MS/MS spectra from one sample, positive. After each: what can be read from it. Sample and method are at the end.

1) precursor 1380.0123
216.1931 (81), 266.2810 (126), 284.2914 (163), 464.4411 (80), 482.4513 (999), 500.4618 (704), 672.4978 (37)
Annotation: Tentatively the lipid HexCer 31:1;O4 (C37H71NO10, [2M+H]+). This ion alone may not settle the call. RT = 12.5 min.
Peak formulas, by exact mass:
  216.1931: C12H26NO2+
  266.2810: C18H36N+
  284.2914: C18H38NO+
  464.4411: C30H58NO2+
  482.4513: C30H60NO3+
  500.4618: C30H62NO4+

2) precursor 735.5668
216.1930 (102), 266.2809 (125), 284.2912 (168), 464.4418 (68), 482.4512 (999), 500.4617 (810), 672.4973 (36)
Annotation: Ranked ion formulas (unconfirmed): C39H79N2O10+ (score 0.39, explains 92%). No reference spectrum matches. RT = 12.6 min

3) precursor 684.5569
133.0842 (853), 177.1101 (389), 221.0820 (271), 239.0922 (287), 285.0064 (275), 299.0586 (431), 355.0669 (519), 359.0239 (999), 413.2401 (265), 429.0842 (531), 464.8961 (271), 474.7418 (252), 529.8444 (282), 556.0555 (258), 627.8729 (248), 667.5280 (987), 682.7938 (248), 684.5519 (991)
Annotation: Precursor loses NH3 to 667.5280. Low-mass fragments fit 133.0842 C6H13O3+. Often a marker: 133.0842 (polyethylene glycol unit); isomers are possible. No confident formula. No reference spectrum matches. RT = 12.7 min

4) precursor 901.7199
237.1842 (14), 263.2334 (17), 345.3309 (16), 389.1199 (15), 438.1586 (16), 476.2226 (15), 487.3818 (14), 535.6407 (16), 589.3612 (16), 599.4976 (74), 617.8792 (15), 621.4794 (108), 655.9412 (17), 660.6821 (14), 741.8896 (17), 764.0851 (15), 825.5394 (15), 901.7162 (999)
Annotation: Tentative composition C59H97O6+. RT = 13.3 min

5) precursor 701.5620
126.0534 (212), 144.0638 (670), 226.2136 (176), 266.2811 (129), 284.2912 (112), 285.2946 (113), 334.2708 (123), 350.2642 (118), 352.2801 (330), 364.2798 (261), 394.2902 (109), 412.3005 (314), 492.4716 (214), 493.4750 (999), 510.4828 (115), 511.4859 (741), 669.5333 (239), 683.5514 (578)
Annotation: Precursor loses H2O to 683.5514, CH4O to 669.5333. Low-mass fragments fit 144.0638 C6H10NO3+, 126.0534 C6H8NO2+. No confident formula. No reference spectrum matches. RT = 13.5 min

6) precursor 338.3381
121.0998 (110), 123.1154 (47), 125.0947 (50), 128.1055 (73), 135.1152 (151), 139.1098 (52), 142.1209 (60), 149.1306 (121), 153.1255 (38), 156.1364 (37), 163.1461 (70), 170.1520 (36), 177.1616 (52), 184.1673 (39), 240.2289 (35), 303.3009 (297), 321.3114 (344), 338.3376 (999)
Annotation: Tentatively the lipid FA 22:1 amide (C22H43NO, [M+H]+). RT = 13.7 min.
Peak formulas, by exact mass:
  121.0998: C9H13+
  123.1154: C9H15+
  125.0947: C8H13O+
  128.1055: C7H14NO+
  135.1152: C10H15+
  139.1098: C9H15O+
  142.1209: C8H16NO+
  149.1306: C11H17+
  153.1255: C10H17O+
  156.1364: C9H18NO+
  163.1461: C12H19+
  170.1520: C10H20NO+
  177.1616: C13H21+
  184.1673: C11H22NO+
  240.2289: C15H30NO+ loss of C7H14
  303.3009: C22H39+ loss of H2O + NH3
  321.3114: C22H41O+ loss of NH3
  338.3376: C22H44NO+ precursor

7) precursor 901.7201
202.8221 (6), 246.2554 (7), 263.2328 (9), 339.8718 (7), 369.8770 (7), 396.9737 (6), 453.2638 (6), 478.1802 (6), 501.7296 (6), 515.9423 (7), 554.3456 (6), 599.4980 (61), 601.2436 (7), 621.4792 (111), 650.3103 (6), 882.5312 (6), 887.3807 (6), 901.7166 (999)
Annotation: Tentative composition C59H97O6+. RT = 13.8 min.
Peak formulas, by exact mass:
  599.4980: C39H67O4+
  621.4792: C41H65O4+
  901.7166: C59H97O6+ precursor

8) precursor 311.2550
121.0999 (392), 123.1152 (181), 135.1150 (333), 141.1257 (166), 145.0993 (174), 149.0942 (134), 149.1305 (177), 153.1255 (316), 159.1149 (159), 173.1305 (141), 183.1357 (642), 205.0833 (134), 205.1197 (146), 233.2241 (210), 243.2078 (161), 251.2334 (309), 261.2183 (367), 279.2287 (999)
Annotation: Probably FA 18:2;O methyl ester, C19H34O3, as [M+H]+. RT = 13.9 min.
Peak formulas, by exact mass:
  121.0999: C9H13+
  123.1152: C9H15+
  135.1150: C10H15+
  141.1257: C9H17O+
  145.0993: C11H13+
  149.0942: C10H13O+
  149.1305: C11H17+
  153.1255: C10H17O+
  159.1149: C12H15+
  183.1357: C11H19O2+
  233.2241: C17H29+ loss of C2H6O3
  243.2078: C18H27+ loss of CH8O3
  251.2334: C17H31O+ loss of C2H4O2
  261.2183: C18H29O+ loss of CH6O2
  279.2287: C18H31O2+ loss of CH4O

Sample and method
Listed for the study as a whole: Synechococcus, environmental samples
Acquired on: Orbitrap Fusion
Preparation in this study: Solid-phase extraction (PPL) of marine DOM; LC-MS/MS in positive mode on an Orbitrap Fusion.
Sample: method: positive mode MS2, Orbitrap Fusion; material: algal extract diluted in marine DOM
Data set: DOM Interlab-LCMS 2021 - lab20
MassIVE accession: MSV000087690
